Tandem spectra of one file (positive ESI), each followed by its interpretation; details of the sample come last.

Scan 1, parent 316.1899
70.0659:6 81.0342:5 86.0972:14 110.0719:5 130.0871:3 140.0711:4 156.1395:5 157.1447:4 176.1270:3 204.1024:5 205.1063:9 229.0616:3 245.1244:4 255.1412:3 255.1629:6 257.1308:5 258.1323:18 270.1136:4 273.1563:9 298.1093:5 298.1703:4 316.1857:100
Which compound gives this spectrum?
Small ions: 156.1395 C9H18NO+, 140.0711 C7H10NO2+, 130.0871 C6H12NO2+, 110.0719 C5H8N3+, 86.0972 C5H12N+, 81.0342 C5H5O+, 70.0659 C4H8N+. Commonly read as 110.0719 (histidine immonium), 86.0972 (leucine or isoleucine immonium), 70.0659 (proline immonium), though other structures fit. No confident formula. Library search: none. Retention time: 8.3 min.

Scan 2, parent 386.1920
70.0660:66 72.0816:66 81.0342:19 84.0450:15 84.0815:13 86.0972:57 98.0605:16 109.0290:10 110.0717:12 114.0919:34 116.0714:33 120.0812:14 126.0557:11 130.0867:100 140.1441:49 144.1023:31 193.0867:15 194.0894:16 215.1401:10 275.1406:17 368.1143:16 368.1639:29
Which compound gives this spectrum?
Tentative composition C17H28N3O7+. Retention time: 8.3 min.
Peak formulas, by exact mass: 70.0660 = C4H8N+ | 72.0816 = C4H10N+ | 81.0342 = C5H5O+ | 84.0450 = C4H6NO+ | 84.0815 = C5H10N+ | 86.0972 = C5H12N+ | 98.0605 = C5H8NO+ | 109.0290 = C6H5O2+ | 110.0717 = C5H8N3+ | 114.0919 = C6H12NO+ | 116.0714 = C5H10NO2+ | 120.0812 = C8H10N+ | 126.0557 = C6H8NO2+ | 130.0867 = C6H12NO2+ | 140.1441 = C9H18N+ | 144.1023 = C7H14NO2+ | 193.0867 = C11H13O3+ (loss of C6H15N3O4) | 215.1401 = C10H19N2O3+ (loss of C7H9NO4) | 275.1406 = C15H19N2O3+ (loss of C2H9NO4)

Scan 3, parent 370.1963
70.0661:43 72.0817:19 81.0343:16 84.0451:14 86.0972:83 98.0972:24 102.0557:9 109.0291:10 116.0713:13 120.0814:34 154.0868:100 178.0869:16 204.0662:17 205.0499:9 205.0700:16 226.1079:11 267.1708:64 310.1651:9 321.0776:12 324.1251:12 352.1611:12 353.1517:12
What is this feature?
Small ions: 154.0868 C8H12NO2+, 120.0814 C8H10N+, 116.0713 C5H10NO2+, 109.0291 C6H5O2+, 102.0557 C4H8NO2+, 98.0972 C6H12N+, 86.0972 C5H12N+, 84.0451 C4H6NO+, 81.0343 C5H5O+, 72.0817 C4H10N+. Commonly read as 120.0814 (phenylalanine immonium), 86.0972 (leucine or isoleucine immonium), though other structures fit. Tentative formulas, best first: C17H28N3O6+ 0.08. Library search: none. Retention time: 8.3 min.

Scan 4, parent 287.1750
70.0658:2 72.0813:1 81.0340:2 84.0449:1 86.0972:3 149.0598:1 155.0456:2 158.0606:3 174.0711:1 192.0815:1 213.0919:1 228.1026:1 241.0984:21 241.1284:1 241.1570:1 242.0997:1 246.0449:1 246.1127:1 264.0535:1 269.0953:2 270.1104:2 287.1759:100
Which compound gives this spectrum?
Small ions: 86.0972 C5H12N+, 81.0340 C5H5O+, 72.0813 C4H10N+, 70.0658 C4H8N+. No confident formula. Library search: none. Retention time: 8.3 min.

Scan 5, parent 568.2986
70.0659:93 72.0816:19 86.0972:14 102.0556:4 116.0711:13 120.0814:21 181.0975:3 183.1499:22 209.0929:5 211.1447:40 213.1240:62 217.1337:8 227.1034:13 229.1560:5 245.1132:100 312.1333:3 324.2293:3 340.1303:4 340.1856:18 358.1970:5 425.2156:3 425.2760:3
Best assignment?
Small ions: 120.0814 C8H10N+, 116.0711 C5H10NO2+, 86.0972 C5H12N+, 72.0816 C4H10N+, 70.0659 C4H8N+. Commonly read as 120.0814 (phenylalanine immonium), 70.0659 (proline immonium), though other structures fit. No confident formula. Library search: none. Retention time: 8.3 min.

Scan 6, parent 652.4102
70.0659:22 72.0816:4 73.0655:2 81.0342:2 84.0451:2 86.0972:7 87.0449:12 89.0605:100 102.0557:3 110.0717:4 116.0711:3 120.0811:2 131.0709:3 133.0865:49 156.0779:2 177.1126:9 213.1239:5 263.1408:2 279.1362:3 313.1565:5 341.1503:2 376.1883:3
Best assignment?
Tentative composition C28H62NO15+. Likely class: Organooxygen compounds. Retention time: 8.3 min.
Peak formulas, by exact mass: 87.0449 = C4H7O2+ | 89.0605 = C4H9O2+ | 133.0865 = C6H13O3+ | 177.1126 = C8H17O4+

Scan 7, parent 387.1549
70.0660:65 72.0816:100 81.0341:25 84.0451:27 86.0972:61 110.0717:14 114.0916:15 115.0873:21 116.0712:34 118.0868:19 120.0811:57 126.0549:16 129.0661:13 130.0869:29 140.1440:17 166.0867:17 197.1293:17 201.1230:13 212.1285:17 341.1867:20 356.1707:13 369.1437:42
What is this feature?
Tentative composition C20H23N2O6+. This ion alone may not settle the call. Retention time: 8.3 min.
Peak formulas, by exact mass: 70.0660 = C4H8N+ | 72.0816 = C4H10N+ | 81.0341 = C5H5O+ | 84.0451 = C4H6NO+ | 86.0972 = C5H12N+ | 114.0916 = C6H12NO+ | 115.0873 = C5H11N2O+ | 116.0712 = C5H10NO2+ | 118.0868 = C5H12NO2+ | 120.0811 = C8H10N+ | 126.0549 = C6H8NO2+ | 129.0661 = C5H9N2O2+ | 130.0869 = C6H12NO2+ | 166.0867 = C9H12NO2+ | 197.1293 = C10H17N2O2+ (loss of C10H6O4) | 212.1285 = C11H18NO3+ (loss of C9H5NO3)

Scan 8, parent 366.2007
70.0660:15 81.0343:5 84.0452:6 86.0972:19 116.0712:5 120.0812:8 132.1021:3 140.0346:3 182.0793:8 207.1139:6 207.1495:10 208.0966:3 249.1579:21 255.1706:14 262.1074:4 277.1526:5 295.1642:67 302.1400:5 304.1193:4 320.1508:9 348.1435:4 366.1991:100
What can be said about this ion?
Small ions: 140.0346 C6H6NO3+, 120.0812 C8H10N+, 116.0712 C5H10NO2+, 86.0972 C5H12N+, 84.0452 C4H6NO+, 81.0343 C5H5O+, 70.0660 C4H8N+. Commonly read as 86.0972 (leucine or isoleucine immonium), 70.0660 (proline immonium), though other structures fit. No confident formula. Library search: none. Retention time: 8.3 min.

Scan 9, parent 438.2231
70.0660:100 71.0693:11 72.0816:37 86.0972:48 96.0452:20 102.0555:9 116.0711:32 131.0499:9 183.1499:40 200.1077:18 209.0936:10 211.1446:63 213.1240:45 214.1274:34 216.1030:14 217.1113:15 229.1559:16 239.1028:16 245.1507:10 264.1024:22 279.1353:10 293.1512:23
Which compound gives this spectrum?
Small ions: 116.0711 C5H10NO2+, 102.0555 C4H8NO2+, 96.0452 C5H6NO+, 86.0972 C5H12N+, 72.0816 C4H10N+, 70.0660 C4H8N+. Commonly read as 86.0972 (leucine or isoleucine immonium), 70.0660 (proline immonium), though other structures fit. Tentative formulas, best first: C21H32N3O7+ 0.31. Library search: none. Retention time: 8.3 min.

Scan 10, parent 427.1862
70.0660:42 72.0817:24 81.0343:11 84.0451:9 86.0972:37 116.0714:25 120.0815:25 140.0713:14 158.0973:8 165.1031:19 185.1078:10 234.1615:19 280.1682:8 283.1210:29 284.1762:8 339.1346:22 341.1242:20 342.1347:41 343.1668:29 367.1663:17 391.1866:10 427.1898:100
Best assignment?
Tentative composition C23H27N2O6+. This ion alone may not settle the call. Retention time: 8.3 min.
Peak formulas, by exact mass: 70.0660 = C4H8N+ | 72.0817 = C4H10N+ | 81.0343 = C5H5O+ | 84.0451 = C4H6NO+ | 86.0972 = C5H12N+ | 116.0714 = C5H10NO2+ | 120.0815 = C8H10N+ | 140.0713 = C7H10NO2+ | 158.0973 = C11H12N+ | 165.1031 = C9H13N2O+ | 185.1078 = C12H13N2+ | 283.1210 = C17H17NO3+• | 339.1346 = C19H19N2O4+ (loss of C4H8O2) | 342.1347 = C19H20NO5+ (loss of C4H7NO) | 343.1668 = C19H23N2O4+ (loss of C4H4O2) | 367.1663 = C21H23N2O4+ (loss of C2H4O2) | 427.1898 = C23H27N2O6+ (precursor)

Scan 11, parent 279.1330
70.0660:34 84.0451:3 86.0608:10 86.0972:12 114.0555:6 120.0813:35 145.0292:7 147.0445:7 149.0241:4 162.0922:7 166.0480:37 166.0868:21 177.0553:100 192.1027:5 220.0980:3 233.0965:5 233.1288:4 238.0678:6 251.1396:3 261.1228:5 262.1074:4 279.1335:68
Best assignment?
Small ions: 120.0813 C8H10N+, 114.0555 C5H8NO2+, 86.0972 C5H12N+, 86.0608 C4H8NO+, 70.0660 C4H8N+. Commonly read as 120.0813 (phenylalanine immonium), 70.0660 (proline immonium), though other structures fit. No confident formula. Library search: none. Retention time: 8.3 min.

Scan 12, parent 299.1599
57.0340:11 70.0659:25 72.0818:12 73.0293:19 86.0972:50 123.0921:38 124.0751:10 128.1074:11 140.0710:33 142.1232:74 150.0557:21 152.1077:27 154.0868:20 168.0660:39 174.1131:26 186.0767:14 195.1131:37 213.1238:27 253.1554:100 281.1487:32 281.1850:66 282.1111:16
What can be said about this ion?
C14H23N2O5+; most likely C14H22N2O5 as [M+H]+. No structure assigned. Retention time: 8.3 min.
Peak formulas, by exact mass: 57.0340 = C3H5O+ | 70.0659 = C4H8N+ | 72.0818 = C4H10N+ | 73.0293 = C3H5O2+ | 86.0972 = C5H12N+ | 123.0921 = C7H11N2+ (loss of C7H12O5) | 128.1074 = C7H14NO+ (loss of C7H9NO4) | 140.0710 = C7H10NO2+ (loss of C7H13NO3) | 142.1232 = C8H16NO+ (loss of C6H7NO4) | 150.0557 = C8H8NO2+ (loss of C6H15NO3) | 152.1077 = C9H14NO+ (loss of C5H9NO4) | 154.0868 = C8H12NO2+ (loss of C6H11NO3) | 168.0660 = C8H10NO3+ (loss of C6H13NO2) | 174.1131 = C8H16NO3+ (loss of C6H7NO2) | 186.0767 = C8H12NO4+ (loss of C6H11NO) | 195.1131 = C10H15N2O2+ (loss of C4H8O3) | 213.1238 = C10H17N2O3+ (loss of C4H6O2) | 253.1554 = C13H21N2O3+ (loss of CH2O2)

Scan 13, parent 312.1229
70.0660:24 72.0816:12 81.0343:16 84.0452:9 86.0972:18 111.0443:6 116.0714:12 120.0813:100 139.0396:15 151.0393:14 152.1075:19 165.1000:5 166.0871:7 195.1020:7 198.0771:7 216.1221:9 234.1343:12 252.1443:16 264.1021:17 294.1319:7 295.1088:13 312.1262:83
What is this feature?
Tentative composition C18H18NO4+. Retention time: 8.3 min.
Peak formulas, by exact mass: 70.0660 = C4H8N+ | 72.0816 = C4H10N+ | 81.0343 = C5H5O+ | 84.0452 = C4H6NO+ | 111.0443 = C6H7O2+ | 116.0714 = C5H10NO2+ (loss of C13H8O2) | 120.0813 = C8H10N+ (loss of C10H8O4) | 139.0396 = C7H7O3+ (loss of C11H11NO) | 151.0393 = C8H7O3+ (loss of C10H11NO) | 166.0871 = C9H12NO2+ (loss of C9H6O2) | 198.0771 = C9H12NO4+ (loss of C9H6) | 312.1262 = C18H18NO4+ (precursor)

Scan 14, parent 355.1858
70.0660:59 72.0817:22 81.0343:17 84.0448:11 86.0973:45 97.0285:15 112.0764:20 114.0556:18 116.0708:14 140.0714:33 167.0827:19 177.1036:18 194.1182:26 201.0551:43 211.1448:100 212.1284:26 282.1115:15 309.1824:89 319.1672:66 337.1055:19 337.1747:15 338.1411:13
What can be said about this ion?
C17H27N2O6+; most likely C17H26N2O6 as [M+H]+. No structure assigned. Retention time: 8.3 min.
Peak formulas, by exact mass: 70.0660 = C4H8N+ | 72.0817 = C4H10N+ | 81.0343 = C5H5O+ | 84.0448 = C4H6NO+ | 86.0973 = C5H12N+ | 97.0285 = C5H5O2+ | 112.0764 = C6H10NO+ | 114.0556 = C5H8NO2+ | 116.0708 = C5H10NO2+ | 140.0714 = C7H10NO2+ | 167.0827 = C8H11N2O2+ (loss of C9H16O4) | 177.1036 = C10H13N2O+ (loss of C7H14O5) | 194.1182 = C11H16NO2+ (loss of C6H11NO4) | 211.1448 = C11H19N2O2+ (loss of C6H8O4) | 212.1284 = C11H18NO3+ (loss of C6H9NO3) | 282.1115 = C14H18O6+• | 309.1824 = C16H25N2O4+ (loss of CH2O2) | 319.1672 = C17H23N2O4+ (loss of 2 H2O)

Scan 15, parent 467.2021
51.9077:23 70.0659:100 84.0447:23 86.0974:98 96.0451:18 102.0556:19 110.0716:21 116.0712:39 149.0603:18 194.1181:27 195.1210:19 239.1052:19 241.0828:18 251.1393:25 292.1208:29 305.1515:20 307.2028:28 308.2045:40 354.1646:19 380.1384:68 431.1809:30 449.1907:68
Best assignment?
Losses from the precursor: C6H10O5 to 305.1515. Small ions: 116.0712 C5H10NO2+, 110.0716 C5H8N3+, 102.0556 C4H8NO2+, 96.0451 C5H6NO+, 86.0974 C5H12N+, 84.0447 C4H6NO+, 70.0659 C4H8N+. Commonly read as 110.0716 (histidine immonium), 86.0974 (leucine or isoleucine immonium), 84.0447 (glutamate or glutamine fragment), though other structures fit. No confident formula. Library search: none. Retention time: 8.3 min.

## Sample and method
Source given for the study: cereal vinegar sediment (food)
Instrument: Q Exactive HF-X
Run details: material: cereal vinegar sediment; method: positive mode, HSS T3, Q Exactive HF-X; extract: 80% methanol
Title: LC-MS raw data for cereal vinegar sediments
